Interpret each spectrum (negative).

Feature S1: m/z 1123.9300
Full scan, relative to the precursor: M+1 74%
mz 1063.905 intens 1000 "C64H124N2O7P- (C2H4O2 lost)", mz 779.632 intens 490, mz 781.654 intens 379 "C46H90N2O5P-"
mz 283.262 intens 328 "C18H35O2-", mz 546.941 intens 278, mz 229.766 intens 277
mz 168.040 intens 253, mz 427.977 intens 236, mz 203.785 intens 232
mz 158.048 intens 214
Assignment: Tentative composition C66H128N2O9P-. Observed at 1011 s. CE 25.
Structure candidates for C65H127N2O7P [M+HCOO]-, most likely first: CCCCCCCCC=CCCCCCCCCCCCCCC(=O)NC(COP(=O)([O-])OCC[N+](C)(C)C)C(C=CCCCCCCCCCCCCC)OC(=O)CCCCCCCCCCCCCCCCC 10%; CCCCCCCCC=CCCCCCCCCCCCCCCCC(=O)NC(COP(=O)([O-])OCC[N+](C)(C)C)C(C=CCCCCCCCCCCC)OC(=O)CCCCCCCCCCCCCCCCC 8%; not listed 82%

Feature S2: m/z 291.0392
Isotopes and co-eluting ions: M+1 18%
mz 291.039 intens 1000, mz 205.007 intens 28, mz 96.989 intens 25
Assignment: Reads as inorganic or metal-containing ion. This scan alone may not settle the call. Observed at 1011 s. CE 25.

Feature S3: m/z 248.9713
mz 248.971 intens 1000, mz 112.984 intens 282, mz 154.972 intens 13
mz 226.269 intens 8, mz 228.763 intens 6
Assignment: Reads as inorganic or metal-containing ion. Observed at 1014 s. CE 25.

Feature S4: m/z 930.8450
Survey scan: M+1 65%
mz 255.231 intens 1000 "C16H31O2-", mz 283.264 intens 38
Assignment: Tentative composition C59H112NO6-. This scan alone may not settle the call. Observed at 1016 s. CE 25.

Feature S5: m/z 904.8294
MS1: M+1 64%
mz 255.231 intens 1000 "C16H31O2-", mz 283.262 intens 45 "C18H35O2-"
Assignment: Tentative composition C57H110NO6-. Observed at 1017 s. CE 25.

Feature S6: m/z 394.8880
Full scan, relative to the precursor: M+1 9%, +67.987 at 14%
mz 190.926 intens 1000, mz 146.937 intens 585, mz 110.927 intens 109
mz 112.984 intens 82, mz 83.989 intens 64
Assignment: Reads as inorganic or metal-containing ion. Observed at 1018 s. CE 25.

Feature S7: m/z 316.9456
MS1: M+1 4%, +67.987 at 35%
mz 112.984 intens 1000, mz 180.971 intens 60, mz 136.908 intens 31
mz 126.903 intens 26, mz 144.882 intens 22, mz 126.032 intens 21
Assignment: Reads as inorganic or metal-containing ion. Observed at 1019 s. CE 25.

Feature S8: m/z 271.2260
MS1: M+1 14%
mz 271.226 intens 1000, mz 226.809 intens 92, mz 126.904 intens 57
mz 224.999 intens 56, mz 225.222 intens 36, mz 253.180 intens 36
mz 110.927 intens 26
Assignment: Tentative composition C16H31O3-. Observed at 1020 s. CE 25.

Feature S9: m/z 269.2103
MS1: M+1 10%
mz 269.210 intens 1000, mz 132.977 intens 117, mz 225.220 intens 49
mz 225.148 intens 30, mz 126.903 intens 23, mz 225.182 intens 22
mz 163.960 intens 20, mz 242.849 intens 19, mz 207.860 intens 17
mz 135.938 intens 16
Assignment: Ion formula C16H29O3-; adduct and structure open. This scan alone may not settle the call. Observed at 1020 s. CE 25.

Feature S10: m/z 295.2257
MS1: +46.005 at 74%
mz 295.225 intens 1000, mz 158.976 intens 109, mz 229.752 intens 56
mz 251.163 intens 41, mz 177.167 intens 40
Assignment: Tentative composition C18H31O3-. Observed at 1022 s. CE 25.

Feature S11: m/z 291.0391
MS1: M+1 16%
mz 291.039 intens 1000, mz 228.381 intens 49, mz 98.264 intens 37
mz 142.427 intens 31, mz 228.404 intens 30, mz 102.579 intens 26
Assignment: Reads as inorganic or metal-containing ion. This scan alone may not settle the call. Observed at 1022 s. CE 25.

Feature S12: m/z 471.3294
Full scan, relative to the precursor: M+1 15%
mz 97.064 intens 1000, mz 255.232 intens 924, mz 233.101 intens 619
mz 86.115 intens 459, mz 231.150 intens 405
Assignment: Tentative composition C26H47O7-. Some main peaks are unassigned, so the spectrum may be mixed. Observed at 1023 s. CE 25.

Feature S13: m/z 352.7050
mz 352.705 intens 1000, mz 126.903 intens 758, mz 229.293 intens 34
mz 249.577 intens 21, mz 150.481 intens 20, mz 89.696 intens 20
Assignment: Reads as inorganic or metal-containing ion. This scan alone may not settle the call. Observed at 1024 s. CE 25.

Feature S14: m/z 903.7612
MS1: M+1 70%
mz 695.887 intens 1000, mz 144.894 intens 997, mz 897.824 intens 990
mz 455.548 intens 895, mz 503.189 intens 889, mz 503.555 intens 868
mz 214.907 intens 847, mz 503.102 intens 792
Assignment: Tentative composition C56H103O8-. Some main peaks are unassigned, so the spectrum may be mixed. Observed at 1024 s. CE 25.

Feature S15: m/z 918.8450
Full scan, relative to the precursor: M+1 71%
mz 255.231 intens 1000 "C16H31O2-", mz 376.144 intens 41, mz 283.262 intens 40
mz 265.040 intens 35, mz 287.299 intens 32, mz 701.411 intens 32
mz 76.970 intens 30
Assignment: Tentative composition C58H112NO6-. Observed at 1027 s. CE 25.

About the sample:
MS platform: Thermo Q Exactive Plus Orbitrap
Method: negative mode, reversed phase C18
Run type: pooled QC
Sample: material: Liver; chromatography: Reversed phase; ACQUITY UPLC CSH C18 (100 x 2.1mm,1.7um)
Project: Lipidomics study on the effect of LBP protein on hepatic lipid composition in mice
